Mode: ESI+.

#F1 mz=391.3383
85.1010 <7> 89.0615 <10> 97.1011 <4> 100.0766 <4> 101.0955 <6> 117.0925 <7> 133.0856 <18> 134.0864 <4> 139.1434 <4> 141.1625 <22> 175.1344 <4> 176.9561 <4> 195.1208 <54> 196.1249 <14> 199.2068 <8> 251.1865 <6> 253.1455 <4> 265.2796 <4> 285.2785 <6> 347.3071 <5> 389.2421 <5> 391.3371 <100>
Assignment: Tentative composition C22H47O5+. Eluted at 446 s.
Peak formulas, by exact mass: 85.1010 C6H13+; 97.1011 C7H13+; 101.0955 C6H13O+; 117.0925 C6H13O2+; 141.1625 C10H21+; 175.1344 C9H19O3+; 195.1208 C8H19O5+; 199.2068 C13H27O+; 251.1865 C12H27O5+; 285.2785 C18H37O2+; 391.3371 C22H47O5+ (precursor)
Chance of each structure for C22H46O5 [M+H]+: 2-[2-[2-(2-tetradecoxyethoxy)ethoxy]ethoxy]ethanol, CCCCCCCCCCCCCCOCCOCCOCCOCCO: 38%; 2-[2-[2-(2-tetradecan-6-yloxyethoxy)ethoxy]ethoxy]ethanol, CCCCCCCCC(CCCCC)OCCOCCOCCOCCO: 4%; 2-[2-[2-(2-tetradecan-7-yloxyethoxy)ethoxy]ethoxy]ethanol, CCCCCCCC(CCCCCC)OCCOCCOCCOCCO: 3%; other: 55%

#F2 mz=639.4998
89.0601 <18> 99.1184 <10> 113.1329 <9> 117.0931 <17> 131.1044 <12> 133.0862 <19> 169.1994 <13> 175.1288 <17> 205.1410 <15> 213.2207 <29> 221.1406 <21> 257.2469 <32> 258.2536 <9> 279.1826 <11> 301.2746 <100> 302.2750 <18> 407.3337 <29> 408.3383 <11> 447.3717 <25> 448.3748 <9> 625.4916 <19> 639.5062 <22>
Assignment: Tentative composition C34H71O10+. Eluted at 459 s.
Peak formulas, by exact mass: 99.1184 C7H15+; 113.1329 C8H17+; 205.1410 C10H21O4+; 213.2207 C14H29O+; 257.2469 C16H33O2+; 279.1826 C13H27O6+; 301.2746 C18H37O3+; 407.3337 C22H47O6+; 447.3717 C25H51O6+; 625.4916 C33H69O10+; 639.5062 C34H71O10+ (precursor)
Chance of each structure for C34H70O10 [M+H]+: CCCCCCCCCCCCCCCCOCCOCCOCCOCCOCCOCCOCCOCCOCCO: 5%; CCCCCCCCCCCCOCCOCCOCCOCCOCCOC(C)COC(C)COC(C)COC(C)CO: 5%; other: 90%

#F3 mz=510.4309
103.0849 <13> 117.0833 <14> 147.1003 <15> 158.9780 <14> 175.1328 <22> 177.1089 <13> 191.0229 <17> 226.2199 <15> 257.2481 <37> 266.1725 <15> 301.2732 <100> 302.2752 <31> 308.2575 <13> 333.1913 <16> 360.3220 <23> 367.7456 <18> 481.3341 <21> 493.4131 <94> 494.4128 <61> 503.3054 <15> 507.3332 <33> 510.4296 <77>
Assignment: Tentative composition C27H60NO7+. A better scan would help confirm this. Eluted at 453 s.

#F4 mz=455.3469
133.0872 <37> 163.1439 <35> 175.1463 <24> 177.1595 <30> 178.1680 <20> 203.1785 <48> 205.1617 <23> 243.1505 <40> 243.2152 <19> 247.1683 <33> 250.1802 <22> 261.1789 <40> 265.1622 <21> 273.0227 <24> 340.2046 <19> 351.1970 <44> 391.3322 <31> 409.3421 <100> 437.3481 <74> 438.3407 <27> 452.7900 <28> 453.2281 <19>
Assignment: Composition C30H47O3+; not identified further. A better scan would help confirm this. Some main peaks are unassigned, so the spectrum may be mixed. Eluted at 449 s.

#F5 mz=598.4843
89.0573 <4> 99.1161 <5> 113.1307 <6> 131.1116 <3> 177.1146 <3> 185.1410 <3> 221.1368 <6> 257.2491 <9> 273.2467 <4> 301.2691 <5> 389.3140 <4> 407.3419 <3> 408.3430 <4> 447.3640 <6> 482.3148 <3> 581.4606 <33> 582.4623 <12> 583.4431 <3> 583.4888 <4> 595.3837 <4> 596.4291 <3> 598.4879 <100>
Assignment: Tentative composition C31H68NO9+. A better scan would help confirm this. Eluted at 446 s.
Peak formulas, by exact mass: 99.1161 C7H15+; 113.1307 C8H17+; 257.2491 C16H33O2+; 581.4606 C31H65O9+; 598.4879 C31H68NO9+ (precursor)

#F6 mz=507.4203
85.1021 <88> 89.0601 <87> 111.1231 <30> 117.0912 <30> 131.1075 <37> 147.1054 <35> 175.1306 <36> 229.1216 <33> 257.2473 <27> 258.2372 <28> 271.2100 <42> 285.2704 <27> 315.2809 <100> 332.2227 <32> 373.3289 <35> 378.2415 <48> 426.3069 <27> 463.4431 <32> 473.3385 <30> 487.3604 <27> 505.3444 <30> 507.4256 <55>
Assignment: Low-mass fragments fit 89.0601 C4H9O2+, 85.1021 C6H13+. Eluted at 473 s.

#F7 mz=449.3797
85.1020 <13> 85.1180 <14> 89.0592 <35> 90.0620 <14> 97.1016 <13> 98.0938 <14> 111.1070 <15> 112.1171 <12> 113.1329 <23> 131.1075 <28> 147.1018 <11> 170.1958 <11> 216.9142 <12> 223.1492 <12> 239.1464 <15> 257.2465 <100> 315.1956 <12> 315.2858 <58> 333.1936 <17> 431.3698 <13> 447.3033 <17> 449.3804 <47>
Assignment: Ranked ion formulas (unconfirmed): C25H53O6+ 0.49. Precursor loses H2O to 431.3698. Low-mass fragments fit 113.1329 C8H17+, 97.1016 C7H13+, 89.0592 C4H9O2+, 85.1020 C6H13+. Eluted at 457 s.

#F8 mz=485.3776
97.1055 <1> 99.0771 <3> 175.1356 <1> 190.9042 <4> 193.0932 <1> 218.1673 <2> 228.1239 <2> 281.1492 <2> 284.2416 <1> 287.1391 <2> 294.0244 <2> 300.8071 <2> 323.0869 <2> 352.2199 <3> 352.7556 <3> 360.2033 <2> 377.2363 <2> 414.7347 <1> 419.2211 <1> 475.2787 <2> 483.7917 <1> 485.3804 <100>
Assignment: Tentative composition C26H54NaO6+. This ion alone may not settle the call. Eluted at 478 s.

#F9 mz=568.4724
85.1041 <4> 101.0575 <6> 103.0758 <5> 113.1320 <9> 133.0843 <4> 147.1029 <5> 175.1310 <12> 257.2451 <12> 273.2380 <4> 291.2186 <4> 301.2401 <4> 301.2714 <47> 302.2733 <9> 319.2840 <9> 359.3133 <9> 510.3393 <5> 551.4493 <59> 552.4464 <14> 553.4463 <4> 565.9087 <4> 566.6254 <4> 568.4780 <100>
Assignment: Precursor loses NH3 to 551.4493. Low-mass fragments fit 113.1320 C8H17+. Eluted at 466 s.

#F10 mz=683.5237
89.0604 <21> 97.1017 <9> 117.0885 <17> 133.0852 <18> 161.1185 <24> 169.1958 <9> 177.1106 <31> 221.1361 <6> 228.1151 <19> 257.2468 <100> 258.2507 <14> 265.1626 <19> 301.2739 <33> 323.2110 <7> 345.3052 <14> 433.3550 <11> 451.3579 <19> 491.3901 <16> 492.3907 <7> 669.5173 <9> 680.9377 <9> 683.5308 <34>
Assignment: Low-mass fragments fit 169.1958 C12H25+, 97.1017 C7H13+, 89.0604 C4H9O2+. Eluted at 455 s.

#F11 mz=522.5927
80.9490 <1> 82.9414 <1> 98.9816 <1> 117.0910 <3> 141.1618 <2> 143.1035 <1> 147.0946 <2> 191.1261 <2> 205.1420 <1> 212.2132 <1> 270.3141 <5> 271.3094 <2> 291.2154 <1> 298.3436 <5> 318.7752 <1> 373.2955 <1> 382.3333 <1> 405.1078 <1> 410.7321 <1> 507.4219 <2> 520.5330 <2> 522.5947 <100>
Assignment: Tentative composition C36H76N+. A better scan would help confirm this. Eluted at 477 s.

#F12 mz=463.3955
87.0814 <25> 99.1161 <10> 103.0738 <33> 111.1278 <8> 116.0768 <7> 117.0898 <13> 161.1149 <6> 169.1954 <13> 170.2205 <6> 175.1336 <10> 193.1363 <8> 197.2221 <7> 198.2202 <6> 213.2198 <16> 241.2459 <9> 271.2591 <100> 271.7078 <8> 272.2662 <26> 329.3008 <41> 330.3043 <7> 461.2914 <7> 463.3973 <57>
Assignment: Tentative composition C26H55O6+. A better scan would help confirm this. Eluted at 475 s.
Peak formulas, by exact mass: 87.0814 C5H11O+; 99.1161 C7H15+; 103.0738 C5H11O2+; 117.0898 C6H13O2+; 169.1954 C12H25+; 175.1336 C9H19O3+; 213.2198 C14H29O+; 329.3008 C20H41O3+; 463.3973 C26H55O6+ (precursor)
Chance of each structure for C26H54O6 [M+H]+: 2-[2-[2-[2-(2-hexadecoxyethoxy)ethoxy]ethoxy]ethoxy]ethanol, CCCCCCCCCCCCCCCCOCCOCCOCCOCCOCCO: 20%; CCCCCCCCOCCOCCOCCOCCOCCOCCCCCCCC: 5%; CCCCCCCCCCOCCOCCOCCOCCOCCOCCCCCC: 4%; other: 71%

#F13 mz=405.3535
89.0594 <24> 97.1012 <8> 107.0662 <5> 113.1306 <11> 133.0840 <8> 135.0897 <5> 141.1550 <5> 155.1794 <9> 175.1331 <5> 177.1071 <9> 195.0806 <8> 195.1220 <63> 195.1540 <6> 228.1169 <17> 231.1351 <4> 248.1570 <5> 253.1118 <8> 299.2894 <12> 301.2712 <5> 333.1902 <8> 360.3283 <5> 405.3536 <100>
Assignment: C23H49O5+; most likely C23H48O5 as [M+H]+. No structure assigned. A better scan would help confirm this. Eluted at 464 s.
Peak formulas, by exact mass: 97.1012 C7H13+; 113.1306 C8H17+; 155.1794 C11H23+; 175.1331 C9H19O3+; 195.1220 C8H19O5+; 301.2712 C18H37O3+; 405.3536 C23H49O5+ (precursor)
Chance of each structure for C23H48O5 [M+H]+: 2-[2-[2-(2-pentadecoxyethoxy)ethoxy]ethoxy]ethanol, CCCCCCCCCCCCCCCOCCOCCOCCOCCO: 27%; other: 73%

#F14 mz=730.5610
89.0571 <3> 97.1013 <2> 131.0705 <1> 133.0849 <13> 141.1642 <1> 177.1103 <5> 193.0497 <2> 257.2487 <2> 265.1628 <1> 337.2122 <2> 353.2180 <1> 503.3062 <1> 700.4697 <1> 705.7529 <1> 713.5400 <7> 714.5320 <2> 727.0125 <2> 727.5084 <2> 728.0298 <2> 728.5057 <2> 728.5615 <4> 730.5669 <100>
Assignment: Precursor loses NH3 to 713.5400. Low-mass fragments fit 141.1642 C10H21+, 97.1013 C7H13+. Eluted at 455 s.

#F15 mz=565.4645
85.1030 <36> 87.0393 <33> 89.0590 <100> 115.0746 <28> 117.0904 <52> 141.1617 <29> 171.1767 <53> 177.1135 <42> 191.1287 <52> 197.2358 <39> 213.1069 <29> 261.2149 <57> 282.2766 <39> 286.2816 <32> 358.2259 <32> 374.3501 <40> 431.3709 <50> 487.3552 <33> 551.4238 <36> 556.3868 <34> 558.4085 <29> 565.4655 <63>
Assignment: Low-mass fragments fit 141.1617 C10H21+, 89.0590 C4H9O2+. Eluted at 487 s.

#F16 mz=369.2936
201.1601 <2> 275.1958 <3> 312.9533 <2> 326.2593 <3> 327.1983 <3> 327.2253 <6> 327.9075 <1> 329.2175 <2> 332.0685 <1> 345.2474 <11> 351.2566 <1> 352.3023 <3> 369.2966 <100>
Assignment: Tentative composition C20H42NaO4+. This ion alone may not settle the call. Eluted at 448 s.

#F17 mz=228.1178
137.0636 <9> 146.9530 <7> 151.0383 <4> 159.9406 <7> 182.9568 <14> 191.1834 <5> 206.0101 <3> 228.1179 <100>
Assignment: Tentative composition C9H19NNaO4+. This ion alone may not settle the call. Eluted at 484 s.

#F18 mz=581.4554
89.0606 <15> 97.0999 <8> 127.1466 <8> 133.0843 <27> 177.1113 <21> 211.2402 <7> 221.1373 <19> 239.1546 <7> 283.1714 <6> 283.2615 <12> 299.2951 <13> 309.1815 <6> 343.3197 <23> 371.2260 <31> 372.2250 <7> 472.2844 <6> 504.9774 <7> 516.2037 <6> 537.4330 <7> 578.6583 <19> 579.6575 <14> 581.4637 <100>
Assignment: C31H65O9+; most likely C31H64O9 as [M+H]+. No structure assigned. Class: Organooxygen compounds. A better scan would help confirm this. Eluted at 459 s.
Peak formulas, by exact mass: 97.0999 C7H13+; 127.1466 C9H19+; 211.2402 C15H31+; 283.2615 C18H35O2+; 299.2951 C19H39O2+; 343.3197 C21H43O3+; 371.2260 C16H35O9+; 537.4330 C29H61O8+; 581.4637 C31H65O9+ (precursor)
Chance of each structure for C31H64O9 [M+H]+: CCCCCCCCCCCCCCCOCCOCCOCCOCCOCCOCCOCCOCCO: 23%; other: 77%

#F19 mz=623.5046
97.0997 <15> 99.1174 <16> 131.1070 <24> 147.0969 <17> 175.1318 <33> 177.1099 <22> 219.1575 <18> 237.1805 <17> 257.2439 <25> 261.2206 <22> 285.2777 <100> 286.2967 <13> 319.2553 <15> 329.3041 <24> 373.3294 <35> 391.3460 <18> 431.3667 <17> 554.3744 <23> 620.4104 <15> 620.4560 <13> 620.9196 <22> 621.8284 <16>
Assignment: Low-mass fragments fit 99.1174 C7H15+, 97.0997 C7H13+. Eluted at 498 s.

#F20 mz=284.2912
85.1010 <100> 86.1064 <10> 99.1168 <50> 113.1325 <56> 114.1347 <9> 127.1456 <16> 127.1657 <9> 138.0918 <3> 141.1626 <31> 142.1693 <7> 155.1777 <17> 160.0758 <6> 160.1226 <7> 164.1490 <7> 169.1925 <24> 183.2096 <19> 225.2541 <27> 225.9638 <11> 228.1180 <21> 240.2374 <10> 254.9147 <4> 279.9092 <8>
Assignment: Tentative composition C18H38NO+. A better scan would help confirm this. Eluted at 481 s.
Peak formulas, by exact mass: 85.1010 C6H13+; 99.1168 C7H15+; 113.1325 C8H17+; 141.1626 C10H21+; 155.1777 C11H23+; 183.2096 C13H27+

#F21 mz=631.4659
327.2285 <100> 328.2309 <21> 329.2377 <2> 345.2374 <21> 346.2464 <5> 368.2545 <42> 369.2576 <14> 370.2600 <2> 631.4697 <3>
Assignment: Tentative composition C40H64NaO4+. Eluted at 446 s.
Peak formulas, by exact mass: 345.2374 C20H34NaO3+; 631.4697 C40H64NaO4+ (precursor)

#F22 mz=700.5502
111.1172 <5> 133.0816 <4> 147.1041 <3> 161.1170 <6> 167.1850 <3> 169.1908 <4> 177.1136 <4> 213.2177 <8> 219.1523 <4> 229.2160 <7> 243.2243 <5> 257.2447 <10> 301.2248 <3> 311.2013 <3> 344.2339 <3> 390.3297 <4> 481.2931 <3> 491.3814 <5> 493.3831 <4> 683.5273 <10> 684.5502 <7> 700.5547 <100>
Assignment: Precursor loses NH3 to 683.5273. Low-mass fragments fit 111.1172 C8H15+. Eluted at 456 s.

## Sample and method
Organism or sample type: Homo sapiens
Mass spectrometer: maXis
Study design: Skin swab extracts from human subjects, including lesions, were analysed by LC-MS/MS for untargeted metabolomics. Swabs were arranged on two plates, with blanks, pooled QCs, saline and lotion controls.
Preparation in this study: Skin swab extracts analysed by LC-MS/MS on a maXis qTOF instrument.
This injection: material: skin swab extract
Title: skin swabs
Accession: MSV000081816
